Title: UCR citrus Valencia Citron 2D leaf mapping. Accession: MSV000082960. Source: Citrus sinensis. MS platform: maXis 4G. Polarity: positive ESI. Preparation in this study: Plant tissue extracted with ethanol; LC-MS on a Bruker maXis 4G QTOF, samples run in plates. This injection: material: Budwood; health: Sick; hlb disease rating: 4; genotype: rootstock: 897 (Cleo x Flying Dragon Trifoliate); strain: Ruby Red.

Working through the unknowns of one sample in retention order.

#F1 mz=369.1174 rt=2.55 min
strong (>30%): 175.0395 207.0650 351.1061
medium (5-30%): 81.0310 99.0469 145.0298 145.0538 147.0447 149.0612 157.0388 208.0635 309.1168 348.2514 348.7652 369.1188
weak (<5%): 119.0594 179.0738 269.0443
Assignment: C17H21O9+; most likely C17H20O9 as [M+H]+. No structure assigned. A better scan would help confirm this.
Assigned peaks: 147.0447 = C9H7O2+ | 175.0395 = C10H7O3+ loss of C7H14O6 | 207.0650 = C11H11O4+ loss of C6H10O5 | 269.0443 = C15H9O5+ loss of C2H12O4 | 351.1061 = C17H19O8+ loss of H2O | 369.1188 = precursor

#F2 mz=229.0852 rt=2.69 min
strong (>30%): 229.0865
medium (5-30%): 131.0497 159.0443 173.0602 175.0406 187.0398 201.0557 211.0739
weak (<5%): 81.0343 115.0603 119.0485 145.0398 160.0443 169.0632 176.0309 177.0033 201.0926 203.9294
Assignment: Ion formula probably C14H13O3+.

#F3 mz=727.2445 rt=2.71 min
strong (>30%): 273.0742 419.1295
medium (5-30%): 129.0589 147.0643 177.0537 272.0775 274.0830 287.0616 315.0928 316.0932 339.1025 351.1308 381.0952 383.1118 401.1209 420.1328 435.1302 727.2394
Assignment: C33H43O18+; most likely C33H42O18 as [M+H]+. No structure assigned.

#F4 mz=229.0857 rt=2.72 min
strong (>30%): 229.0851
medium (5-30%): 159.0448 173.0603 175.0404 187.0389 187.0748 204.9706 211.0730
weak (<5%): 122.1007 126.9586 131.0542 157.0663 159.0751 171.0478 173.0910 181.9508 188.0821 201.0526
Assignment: Composition C14H13O3+; not identified further.

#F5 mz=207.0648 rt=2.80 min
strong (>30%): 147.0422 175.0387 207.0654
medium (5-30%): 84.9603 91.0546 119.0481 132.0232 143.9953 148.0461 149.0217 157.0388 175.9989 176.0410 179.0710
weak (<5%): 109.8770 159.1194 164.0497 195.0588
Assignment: [M+H-H2O]+ of C11H12O5, probably Sinapic acid, COc1cc(C=CC(=O)O)cc(OC)c1O. A better scan would help confirm this.
Assigned peaks: 91.0546 = C7H7+ benzyl/tropylium | 119.0481 = C8H7O+ loss of C3H4O3 | 175.0387 = C10H7O3+ loss of CH4O | 179.0710 = C10H11O3+ loss of CO | 207.0654 = precursor
Chance of each structure for C11H12O5 [M+H-H2O]+: Sinapic acid, COc1cc(C=CC(=O)O)cc(OC)c1O (78%) | other (22%)

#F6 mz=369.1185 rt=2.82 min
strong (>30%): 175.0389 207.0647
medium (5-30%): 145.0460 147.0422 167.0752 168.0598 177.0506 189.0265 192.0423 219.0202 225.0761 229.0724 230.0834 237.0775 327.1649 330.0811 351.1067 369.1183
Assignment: C17H21O9+; most likely C17H20O9 as [M+H]+. No structure assigned. Likely class: Cinnamic acids and derivatives.
Assigned peaks: 175.0389 = C10H7O3+ loss of C7H14O6 | 192.0423 = C10H8O4+• | 207.0647 = C11H11O4+ loss of C6H10O5 | 225.0761 = C11H13O5+ loss of C6H8O4 | 351.1067 = C17H19O8+ loss of H2O | 369.1183 = precursor

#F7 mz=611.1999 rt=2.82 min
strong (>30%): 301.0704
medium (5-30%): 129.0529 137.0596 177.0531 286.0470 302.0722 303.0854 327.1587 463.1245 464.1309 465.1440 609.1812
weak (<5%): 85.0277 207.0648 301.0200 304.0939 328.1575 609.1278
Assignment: Likely Hesperidin, COc1ccc(C2CC(=O)c3c(O)cc(OC4OC(COC5OC(C)C(O)C(O)C5O)C(O)C(O)C4O)cc3O2)cc1O or a close isomer (C28H34O15, [M+H]+). Likely class: Flavonoids.
Assigned peaks: 85.0277 = C4H5O2+ | 137.0596 = C8H9O2+ | 301.0704 = C16H13O6+ | 303.0854 = C16H15O6+ | 327.1587 = C20H23O4+ | 463.1245 = C22H23O11+ loss of C6H12O4
Chance of each structure for C28H34O15 [M+H]+: Hesperidin, COc1ccc(C2CC(=O)c3c(O)cc(OC4OC(COC5OC(C)C(O)C(O)C5O)C(O)C(O)C4O)cc3O2)cc1O (34%) | Neohesperidin, COc1ccc(C2CC(=O)c3c(O)cc(OC4OC(CO)C(O)C(O)C4OC4OC(C)C(O)C(O)C4O)cc3O2)cc1O (4%) | Clematin, COc1cc(C2CC(=O)c3c(O)cc(OC4OC(COC5OC(C)C(O)C(O)C5O)C(O)C(O)C4O)cc3O2)ccc1O (4%) | COc1ccc(C=CC(=O)c2c(O)cc(OC3OC(CO)C(O)C(O)C3OC3OC(C)C(O)C(O)C3O)cc2O)cc1O (4%) | other (54%)

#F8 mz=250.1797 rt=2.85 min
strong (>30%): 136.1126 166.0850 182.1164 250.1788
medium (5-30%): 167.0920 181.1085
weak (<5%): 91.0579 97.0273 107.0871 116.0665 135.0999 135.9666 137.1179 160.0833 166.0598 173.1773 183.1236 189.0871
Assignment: Ion formula probably C15H24NO2+. A better scan would help confirm this.
Assigned peaks: 136.1126 = C9H14N+ loss of C6H10O2 | 182.1164 = C10H16NO2+ loss of C5H8 | 250.1788 = precursor

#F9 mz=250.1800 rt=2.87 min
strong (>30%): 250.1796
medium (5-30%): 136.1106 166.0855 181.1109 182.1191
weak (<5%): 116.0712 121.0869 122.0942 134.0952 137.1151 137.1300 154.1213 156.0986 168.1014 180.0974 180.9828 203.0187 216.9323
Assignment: Ion formula probably C15H24NO2+. A better scan would help confirm this.

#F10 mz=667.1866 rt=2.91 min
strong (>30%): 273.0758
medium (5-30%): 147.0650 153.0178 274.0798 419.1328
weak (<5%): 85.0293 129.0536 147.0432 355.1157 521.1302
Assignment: [M+H]+ of C30H34O17; a weak lead is 6''-O-Malonylnaringin, CC1OC(OC2C(Oc3cc(O)c4c(c3)OC(c3ccc(O)cc3)CC4=O)OC(COC(=O)CC(=O)O)C(O)C2O)C(O)C(O)C1O or something close to it.
Assigned peaks: 85.0293 = C4H5O2+ | 129.0536 = C6H9O3+ | 147.0432 = C9H7O2+ | 147.0650 = C6H11O4+ | 153.0178 = C7H5O4+ | 273.0758 = C15H13O5+ | 419.1328 = C21H23O9+ | 521.1302 = C24H25O13+ loss of C6H10O4
Chance of each structure for C30H34O17 [M+H]+: 6''-O-Malonylnaringin, CC1OC(OC2C(Oc3cc(O)c4c(c3)OC(c3ccc(O)cc3)CC4=O)OC(COC(=O)CC(=O)O)C(O)C2O)C(O)C(O)C1O (34%) | other (66%)

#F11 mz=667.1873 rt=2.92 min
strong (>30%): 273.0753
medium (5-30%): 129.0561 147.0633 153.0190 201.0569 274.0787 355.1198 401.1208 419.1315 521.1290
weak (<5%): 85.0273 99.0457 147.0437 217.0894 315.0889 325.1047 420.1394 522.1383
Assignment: [M+H]+ of C30H34O17; a weak lead is 6''-O-Malonylnaringin, CC1OC(OC2C(Oc3cc(O)c4c(c3)OC(c3ccc(O)cc3)CC4=O)OC(COC(=O)CC(=O)O)C(O)C2O)C(O)C(O)C1O or something close to it. Likely class: Flavonoids.
Assigned peaks: 153.0190 = C7H5O4+ | 273.0753 = C15H13O5+ | 521.1290 = C24H25O13+ loss of C6H10O4
Chance of each structure for C30H34O17 [M+H]+: 6''-O-Malonylnaringin, CC1OC(OC2C(Oc3cc(O)c4c(c3)OC(c3ccc(O)cc3)CC4=O)OC(COC(=O)CC(=O)O)C(O)C2O)C(O)C(O)C1O (34%) | other (66%)

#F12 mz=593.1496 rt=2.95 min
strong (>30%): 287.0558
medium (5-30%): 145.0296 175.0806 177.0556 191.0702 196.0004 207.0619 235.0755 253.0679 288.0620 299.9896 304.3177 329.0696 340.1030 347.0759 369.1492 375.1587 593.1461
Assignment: C27H29O15+; most likely C27H28O15 as [M+H]+. No structure assigned.
Assigned peaks: 191.0702 = C11H11O3+ | 235.0755 = C16H11O2+ | 287.0558 = C15H11O6+ | 347.0759 = C17H15O8+ | 369.1492 = C25H21O3+ | 375.1587 = C24H23O4+ | 593.1461 = precursor

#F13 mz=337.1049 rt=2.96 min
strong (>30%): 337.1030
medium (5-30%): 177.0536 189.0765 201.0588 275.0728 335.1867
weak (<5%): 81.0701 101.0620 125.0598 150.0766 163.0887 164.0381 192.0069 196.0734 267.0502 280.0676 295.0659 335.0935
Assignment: Ion formula probably C18H18NaO5+. A better scan would help confirm this.

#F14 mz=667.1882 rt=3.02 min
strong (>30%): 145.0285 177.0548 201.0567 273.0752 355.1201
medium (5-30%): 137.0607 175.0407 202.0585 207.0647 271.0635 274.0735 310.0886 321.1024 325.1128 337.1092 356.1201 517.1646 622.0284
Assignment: Composition C30H35O17+; not identified further. A better scan would help confirm this.

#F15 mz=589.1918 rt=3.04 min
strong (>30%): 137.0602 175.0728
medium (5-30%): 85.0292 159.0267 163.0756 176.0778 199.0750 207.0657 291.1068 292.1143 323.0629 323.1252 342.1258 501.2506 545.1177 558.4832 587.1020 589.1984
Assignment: Ion formula probably C29H33O13+.
